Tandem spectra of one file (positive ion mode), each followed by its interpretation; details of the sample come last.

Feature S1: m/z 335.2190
25-100%: m/z 335.219 [C20H31O4+ precursor] 201.164 [C15H21+ (C5H10O4 lost)] 159.117 [C12H15+ (C8H16O4 lost)] 133.101 [C10H13+] 133.086 131.085 [C10H11+] 126.022 121.101 [C9H13+] 119.086 [C9H11+] 109.102 [C8H13+] 107.086 [C8H11+] 105.070 [C8H9+] 95.085 [C7H11+] 93.070 [C7H9+] 89.060 85.101 [C6H13+] 81.070 [C6H9+] 71.086 [C5H11+] 69.070 [C5H9+] 67.055 [C5H7+] 57.070 [C4H9+]
0-25%: m/z 317.215
Best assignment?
The ion is C20H31O4+. A better scan would help confirm this. RT = 5.1 min.
Candidates for C20H30O4 [M+H]+, with the chance of each: CC1(C(=O)O)CCCC2(C)C3CC4OC(C)(C)C4(O)C=C3CCC12, p=0.05 | CC(C)C1=CC23CCC4C(C)(C(=O)O)CCCC4(C)C2CC1OO3, p=0.03 | 9,13-Epidioxy-8(14)-abieten-18-oic acid, CC(C)C12C=C3CCC4C(C)(C(=O)O)CCCC4(C)C3(CC1)OO2, p=0.03 | other, p=0.89

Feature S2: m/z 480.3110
25-100%: m/z 340.293 339.289 [C21H39O3+ (C2H8NO4P lost)]
0-25%: m/z 337.252 [C17H38O4P+ (C6H9NO3 lost)] 308.294 [C20H38NO+ (C3H9O6P lost)] 184.073 [C5H15NO4P+] 165.091 [C10H13O2+] 155.010 [C3H8O5P+] 149.096 [C10H13O+] 135.117 [C10H15+] 126.022 121.101 [C9H13+] 109.101 [C8H13+] 104.107 [C5H14NO+] 97.101 [C7H13+] 95.085 [C7H11+] 86.096 [C5H12N+] 83.086 [C6H11+] 81.070 [C6H9+] 72.081 [C4H10N+] 69.070 [C5H9+] 67.054 [C5H7+] 62.060 [C2H8NO+]
What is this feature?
Tentative composition C23H47NO7P+. Class: Glycerophospholipids. RT = 5.2 min

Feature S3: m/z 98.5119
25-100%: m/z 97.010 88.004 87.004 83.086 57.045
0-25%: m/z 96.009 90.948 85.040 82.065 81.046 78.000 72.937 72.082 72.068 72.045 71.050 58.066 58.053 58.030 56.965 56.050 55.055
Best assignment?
No formula scored well. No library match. RT = 5.2 min

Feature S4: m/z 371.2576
25-100%: m/z 371.258 [C24H35O3+ precursor] 235.169 [C15H23O2+ (C9H12O lost)]
0-25%: m/z 355.263 353.247 [C24H33O2+ (H2O lost)] 236.172 217.158 [C15H21O+ (C9H14O2 lost)] 199.148 [C15H19+ (C9H16O3 lost)] 175.148 [C13H19+ (C11H16O3 lost)] 175.112 [C12H15O+ (C12H20O2 lost)] 163.112 [C11H15O+] 161.096 [C11H13O+] 159.117 [C12H15+] 153.091 [C9H13O2+] 149.096 [C10H13O+] 135.117 [C10H15+] 121.101 [C9H13+] 119.086 [C9H11+] 107.085 [C8H11+] 97.065 [C6H9O+] 95.085 [C7H11+] 93.070 [C7H9+] 81.070 [C6H9+]
Annotation?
Likely 3-oxochola-4,6-dien-24-oate, CC(CCC(=O)O)C1CCC2C3C=CC4=CC(=O)CCC4(C)C3CCC12C (C24H34O3, [M+H]+). Class: Steroids and steroid derivatives. RT = 5.2 min.
Candidates for C24H34O3 [M+H]+, with the chance of each: 3-oxochola-4,6-dien-24-oate, CC(CCC(=O)O)C1CCC2C3C=CC4=CC(=O)CCC4(C)C3CCC12C, p=0.86 | C=CCC1CC2=CC(=O)CCC2(C)C2CCC3(C)C(CC(=O)O)CCC3C12, p=0.03 | other, p=0.11

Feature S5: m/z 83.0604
25-100%: m/z 83.060 [C4H7N2+ precursor] 56.050 [C3H6N+ (HCN lost)]
0-25%: m/z 74.097 57.053 55.055
What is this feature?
Ion C4H7N2+, likely [M+H]+ of C4H6N2; structure open. RT = 5.3 min.
Candidates for C4H6N2 [M+H]+, with the chance of each: Fomepizole, Cc1cn[nH]c1, p=0.29 | 4-methylimidazole, Cc1cnc[nH]1, p=0.08 | 1-Methylimidazole, Cn1ccnc1, p=0.08 | 2-Methylimidazole, Cc1ncc[nH]1, p=0.04 | other, p=0.51

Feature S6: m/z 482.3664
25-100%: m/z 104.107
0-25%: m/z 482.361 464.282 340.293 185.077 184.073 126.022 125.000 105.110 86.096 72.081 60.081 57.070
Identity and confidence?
Fragments with one fitting formula: 104.107 C5H14NO+, 86.096 C5H12N+. No formula scored well. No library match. RT = 5.3 min

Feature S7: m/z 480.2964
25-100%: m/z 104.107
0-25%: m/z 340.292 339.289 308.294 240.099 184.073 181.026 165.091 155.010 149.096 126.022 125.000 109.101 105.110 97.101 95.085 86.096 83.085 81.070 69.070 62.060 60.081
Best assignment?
Fragments with one fitting formula: 104.107 C5H14NO+, 86.096 C5H12N+, 62.060 C2H8NO+. No formula scored well. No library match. RT = 5.3 min

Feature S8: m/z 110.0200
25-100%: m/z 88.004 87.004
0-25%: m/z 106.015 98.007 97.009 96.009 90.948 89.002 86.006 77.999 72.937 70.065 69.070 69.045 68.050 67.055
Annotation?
Likely magnesium adduct ion: MgC2H4N3O+. RT = 5.3 min

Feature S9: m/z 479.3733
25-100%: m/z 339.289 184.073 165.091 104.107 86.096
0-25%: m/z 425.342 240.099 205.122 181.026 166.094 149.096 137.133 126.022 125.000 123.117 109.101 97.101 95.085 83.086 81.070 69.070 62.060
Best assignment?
Mass differences fit 3 H2O to 425.342. Fragments with one fitting formula: 137.133 C10H17+, 123.117 C9H15+, 109.101 C8H13+, 104.107 C5H14NO+, 97.101 C7H13+, 95.085 C7H11+, 86.096 C5H12N+, 83.086 C6H11+, 81.070 C6H9+, 69.070 C5H9+, 62.060 C2H8NO+. No formula scored well. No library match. RT = 5.3 min

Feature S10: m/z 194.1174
25-100%: m/z 194.118 [C11H16NO2+ precursor] 135.044 [C8H7O2+ (C3H9N lost)]
0-25%: m/z 177.130 167.070 159.119 149.132 149.062 136.049 135.117 [C10H15+ (CHNO2 lost)] 133.101 [C10H13+ (CH3NO2 lost)] 131.976 131.088 113.964 107.086 [C8H11+ (C3H5NO2 lost)] 105.071 [C8H9+ (C3H7NO2 lost)] 95.085 [C7H11+ (C4H5NO2 lost)] 95.049 [C6H7O+ (C5H9NO lost)] 93.071 [C7H9+ (C4H7NO2 lost)] 81.070 [C6H9+ (C5H7NO2 lost)] 79.055 [C6H7+ (C5H9NO2 lost)] 67.054 [C5H7+ (C6H9NO2 lost)] 58.066 [C3H8N+ (C8H8O2 lost)]
What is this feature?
Ion C11H16NO2+, likely [M+H]+ of C11H15NO2; structure open. RT = 5.3 min

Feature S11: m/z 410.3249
25-100%: m/z 358.282 357.278 [C24H37O2+ (2 H2O + NH3 lost)] 149.096 [C10H13O+] 148.004 109.101 [C8H13+]
0-25%: m/z 339.268 [C24H35O+ (H9NO3 lost)] 171.080 [C12H11O+] 150.101 135.117 [C10H15+] 133.088 126.024 123.118 121.103 107.085 [C8H11+] 95.085 [C7H11+] 93.071 [C7H9+] 89.060 86.097 85.028 [C4H5O2+] 81.070 [C6H9+] 71.086 [C5H11+] 69.071 [C5H9+]
What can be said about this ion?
Ion C24H44NO4+, likely [M+NH4]+ of C24H40O4; structure open. Class: Steroids and steroid derivatives. RT = 5.3 min.
Candidates for C24H40O4 [M+NH4]+, with the chance of each: Hyodeoxycholic acid, CC(CCC(=O)O)C1CCC2C3CC(O)C4CC(O)CCC4(C)C3CCC12C, p=0.08 | 1beta,3alpha-Dihydroxy-5beta-cholan-24-oic Acid, CC(CCC(=O)O)C1CCC2C3CCC4CC(O)CC(O)C4(C)C3CCC12C, p=0.07 | CC(CCC(=O)O)C1CCC2C3CCC4CC(O)CCC4(C)C3C(O)CC12C, p=0.06 | Avideoxycholic acid, CC(CCC(=O)O)C1C(O)CC2C3CCC4CC(O)CCC4(C)C3CCC21C, p=0.04 | Deoxycholic acid, CC(CCC(=O)O)C1CCC2C3CCC4CC(O)CCC4(C)C3CC(O)C12C, p=0.04 | other, p=0.71

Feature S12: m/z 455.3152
25-100%: m/z 409.310 [C28H41O2+ (CH2O2 lost)] 149.096 [C10H13O+] 83.049 [C5H7O+]
0-25%: m/z 438.308 437.304 [C29H41O3+ (H2O lost)] 410.313 391.299 [C28H39O+ (CH2O2 + H2O lost)] 233.153 [C15H21O2+] 205.159 [C14H21O+] 191.143 [C13H19O+] 187.148 [C14H19+] 185.132 [C14H17+] 161.132 [C12H17+] 159.119 150.099 145.101 [C11H13+] 121.103 119.085 [C9H11+] 109.101 [C8H13+] 107.086 [C8H11+] 95.085 [C7H11+] 55.055 [C4H7+]
Best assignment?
Ion C29H43O4+, likely [M+H]+ of C29H42O4; structure open. RT = 5.3 min

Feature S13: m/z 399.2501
25-100%: m/z 199.073 [C6H16O5P+] 85.028 [C4H5O2+] 57.070 [C4H9+]
0-25%: m/z 383.294 365.283 341.268 299.161 [C12H28O6P+ (C6H12O lost)] 215.180 [C16H23+ (C2H17O7P lost)] 161.132 [C12H17+] 147.117 [C11H15+] 143.010 [C2H8O5P+] 135.117 [C10H15+] 121.101 [C9H13+] 109.101 [C8H13+] 107.085 [C8H11+] 101.096 [C6H13O+] 98.984 [H4O4P+] 95.085 [C7H11+] 83.086 [C6H11+] 81.070 [C6H9+] 60.081 55.055 [C4H7+]
Which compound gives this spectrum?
Likely Tri(butoxyethyl)phosphate, CCCCOCCOP(=O)(OCCOCCCC)OCCOCCCC (C18H39O7P, [M+H]+). Class: Organic phosphoric acids and derivatives. RT = 5.3 min.
Candidates for C18H39O7P [M+H]+, with the chance of each: Tri(butoxyethyl)phosphate, CCCCOCCOP(=O)(OCCOCCCC)OCCOCCCC, p=0.89 | other, p=0.11

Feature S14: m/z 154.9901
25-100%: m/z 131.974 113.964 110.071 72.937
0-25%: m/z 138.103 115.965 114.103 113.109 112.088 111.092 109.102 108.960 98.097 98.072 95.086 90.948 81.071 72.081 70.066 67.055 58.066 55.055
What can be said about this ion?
Likely iron adduct ion: FeC4H7N2O+. RT = 5.4 min

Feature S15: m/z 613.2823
25-100%: m/z 480.278 463.270 462.267 341.305 [C21H41O3+] 337.252 315.167 [C12H27O9+] 202.084 158.081 [C7H12NO3+] 126.024 [C5H6N2S+•] 87.044 [C4H7O2+]
0-25%: m/z 498.287 338.255 327.167 319.241 227.143 [C16H19O+] 220.037 209.133 208.064 [C7H14NO4S+] 176.092 [C7H14NO4+] 148.075 [C9H10NO+] 140.073 122.060 [C7H8NO+]
Annotation?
Tentatively 3-Sulfocholyltaurine, CC(CCC(=O)NCCS(=O)(=O)O)C1CCC2C3C(O)CC4CC(OS(=O)(=O)O)CCC4(C)C3CC(O)C12C or a related isomer (C26H45NO10S2, [M+NH4]+). Class: Steroids and steroid derivatives. RT = 5.4 min.
Candidates for C26H45NO10S2 [M+NH4]+, with the chance of each: 3-Sulfocholyltaurine, CC(CCC(=O)NCCS(=O)(=O)O)C1CCC2C3C(O)CC4CC(OS(=O)(=O)O)CCC4(C)C3CC(O)C12C, p=0.13 | CC(CCC(=O)NCCS(=O)(=O)O)C1CCC2C3C(OS(=O)(=O)O)CC4CC(O)CCC4(C)C3CC(O)C12C, p=0.07 | CC(CCC(=O)NCCS(=O)(=O)O)C1CCC2C3C(O)CC4CC(O)CCC4(C)C3CC(OS(=O)(=O)O)C12C (in silico), p=0.03 | other, p=0.77

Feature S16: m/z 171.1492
25-100%: m/z 171.149 [C9H19N2O+ precursor] 89.071 [C3H9N2O+ (C6H10 lost)] 72.045 [C3H6NO+ (C6H13N lost)]
0-25%: m/z 153.129 150.016 149.942 143.087 131.087 122.020 117.071 113.108 111.092 [C6H11N2+ (C3H8O lost)] 109.101 [C8H13+ (CH6N2O lost)] 107.086 95.086 93.070 [C7H9+ (C2H10N2O lost)] 86.097 83.086 [C6H11+ (C3H8N2O lost)] 69.071 [C5H9+ (C4H10N2O lost)] 67.055 [C5H7+ (C4H12N2O lost)] 59.061 55.055 [C4H7+ (C5H12N2O lost)]
Identity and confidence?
Tentatively 3-Cyclohexyl-1,1-dimethylurea, CN(C)C(=O)NC1CCCCC1 (C9H18N2O, [M+H]+). RT = 5.4 min.
Candidates for C9H18N2O [M+H]+, with the chance of each: 3-Cyclohexyl-1,1-dimethylurea, CN(C)C(=O)NC1CCCCC1, p=0.62 | other, p=0.38

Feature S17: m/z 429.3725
25-100%: m/z 149.096 [C10H13O+] 85.028 [C4H5O2+]
0-25%: m/z 429.377 [C29H49O2+ precursor] 189.128 150.099 136.079 123.117 121.101 109.101 97.101 95.085 86.096 86.032 83.086 81.070 71.086 69.070 60.081
Best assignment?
Ion C29H49O2+, likely [M+H]+ of C29H48O2; structure open. RT = 5.4 min.
Candidates for C29H48O2 [M+H]+, with the chance of each: CC(=CCCC(C)CCCC1(C)CCc2c(C)c(O)c(C)c(C)c2O1)CCCC(C)C, p=0.10 | Cc1cc(C)c2c(c1C)OC(C)(CCCC(C)CCCC(C)CCCC1(C)CO1)CC2 (in silico), p=0.03 | other, p=0.87

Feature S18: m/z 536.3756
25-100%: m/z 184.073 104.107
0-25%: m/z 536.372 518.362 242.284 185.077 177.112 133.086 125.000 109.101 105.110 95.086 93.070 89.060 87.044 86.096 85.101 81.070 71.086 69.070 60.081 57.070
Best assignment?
Fragments with one fitting formula: 104.107 C5H14NO+, 89.060 C4H9O2+, 86.096 C5H12N+, 71.086 C5H11+, 57.070 C4H9+. Tentative formulas, best first: C34H50NO4+ (88% of fragment height). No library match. RT = 5.4 min

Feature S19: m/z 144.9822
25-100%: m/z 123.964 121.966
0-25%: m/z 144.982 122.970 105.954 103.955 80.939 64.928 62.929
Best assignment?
Reads as inorganic or metal-containing ion. RT = 5.4 min

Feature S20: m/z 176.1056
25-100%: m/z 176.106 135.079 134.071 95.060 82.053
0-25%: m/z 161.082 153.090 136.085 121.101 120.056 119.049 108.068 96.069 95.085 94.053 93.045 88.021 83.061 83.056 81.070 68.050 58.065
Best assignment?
Tentative composition C11H14NO+. A better scan would help confirm this. RT = 5.4 min

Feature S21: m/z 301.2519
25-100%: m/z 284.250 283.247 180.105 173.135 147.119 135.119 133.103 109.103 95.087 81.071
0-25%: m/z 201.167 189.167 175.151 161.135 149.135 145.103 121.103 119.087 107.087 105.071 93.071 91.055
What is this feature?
The ion is C21H33O+. A better scan would help confirm this. Much of the strong signal is not assigned to this ion. RT = 5.4 min

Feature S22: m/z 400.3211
25-100%: m/z 359.294 [C24H39O2+ (C2H3N lost)] 323.273 [C24H35+ (C2H7NO2 lost)] 163.148 [C12H19+] 149.132 [C11H17+] 149.096 [C10H13O+] 137.046 [C7H7NO2+•] 135.117 [C10H15+] 121.101 [C9H13+] 118.086 [C5H12NO2+] 109.101 [C8H13+] 107.086 [C8H11+] 95.085 [C7H11+] 85.028 [C4H5O2+] 81.070 [C6H9+] 72.081 [C4H10N+]
0-25%: m/z 360.298 189.164 [C14H21+] 175.148 [C13H19+] 161.133 [C12H17+] 147.117 [C11H15+] 123.117 [C9H15+] 93.070 [C7H9+]
What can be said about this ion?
Tentative composition C26H42NO2+. RT = 5.4 min

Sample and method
Sample origin: Mus musculus
MS platform: Q-Exactive
Preparation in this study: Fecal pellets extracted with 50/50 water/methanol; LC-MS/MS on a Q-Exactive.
Run details: cage: 1; treatment: intermittent hypoxia (IHH); time: collection 5; setting: In chamber; latitude and longitude as deposited: 32.84 N, 117.26 W; extract: 50/50 water/methanol; genotype: LDLR knockout; dose: 8 weeks; material: feces; medium: high-fat diet
Study: Mouse Fecal Metabolites
Keywords: Mouse, Fecal, Feces
Accession: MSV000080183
